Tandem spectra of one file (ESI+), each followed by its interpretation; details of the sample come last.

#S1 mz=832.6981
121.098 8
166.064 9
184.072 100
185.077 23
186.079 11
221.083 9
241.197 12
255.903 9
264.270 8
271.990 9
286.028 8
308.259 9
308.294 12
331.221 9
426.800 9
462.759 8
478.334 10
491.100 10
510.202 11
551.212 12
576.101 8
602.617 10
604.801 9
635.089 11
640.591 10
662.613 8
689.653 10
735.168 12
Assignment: Tentatively the lipid SM 42:1;O3 (C47H95N2O7P, [M+H]+). What was isolated is the M+1 isotope of that ion. RT = 13.4 min

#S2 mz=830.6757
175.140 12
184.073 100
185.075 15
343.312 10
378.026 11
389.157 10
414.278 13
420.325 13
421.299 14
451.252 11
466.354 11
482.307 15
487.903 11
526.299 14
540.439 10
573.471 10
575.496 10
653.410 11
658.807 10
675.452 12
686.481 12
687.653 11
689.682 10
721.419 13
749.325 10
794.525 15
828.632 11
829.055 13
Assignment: Best ion formula, uncertain: C47H94N2O7P+. What was isolated is the M+1 isotope of that ion. RT = 7.5 min

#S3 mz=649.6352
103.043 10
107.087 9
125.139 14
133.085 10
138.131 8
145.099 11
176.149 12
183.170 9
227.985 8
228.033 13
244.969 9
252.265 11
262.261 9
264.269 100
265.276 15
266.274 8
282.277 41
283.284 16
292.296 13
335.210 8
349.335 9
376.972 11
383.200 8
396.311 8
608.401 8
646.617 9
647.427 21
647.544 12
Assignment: Tentatively the lipid Cer 42:2;O2 (C42H81NO3, [M+H]+). What was isolated is the M+1 isotope of that ion. RT = 11.4 min

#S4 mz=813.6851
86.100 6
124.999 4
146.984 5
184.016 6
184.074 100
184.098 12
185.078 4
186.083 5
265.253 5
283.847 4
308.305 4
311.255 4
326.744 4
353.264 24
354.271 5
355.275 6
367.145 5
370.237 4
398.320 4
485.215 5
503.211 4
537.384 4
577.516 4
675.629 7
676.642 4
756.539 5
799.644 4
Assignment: Probably SM 42:2;O2, C47H93N2O6P, as [M+H]+. RT = 8.4 min.
Assigned peaks: 676.642 C40H87NO4P+ | 265.253 C18H33O+ | 184.098 C9H14NO3+ | 184.074 C5H15NO4P+ | 184.016 C7H7NO3P+ | 146.984 C4H4O4P+

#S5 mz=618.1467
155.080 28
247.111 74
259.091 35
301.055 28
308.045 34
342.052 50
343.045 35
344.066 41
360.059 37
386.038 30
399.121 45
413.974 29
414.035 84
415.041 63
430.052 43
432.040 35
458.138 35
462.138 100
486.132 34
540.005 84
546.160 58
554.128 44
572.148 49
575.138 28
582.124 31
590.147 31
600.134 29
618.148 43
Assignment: Precursor loses H2O to 600.134, 2 H2O to 582.124, HNCO to 575.138, CH2O2 + H2O to 554.128. No confident formula. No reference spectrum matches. RT = 0.7 min

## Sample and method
Species named by the depositors: Homo sapiens
MS platform: maXis
Preparation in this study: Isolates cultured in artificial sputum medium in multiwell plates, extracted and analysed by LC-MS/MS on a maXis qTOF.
Material: culture
Medium: artificial sputum medium
Project: CF Strains ASM Media
Repository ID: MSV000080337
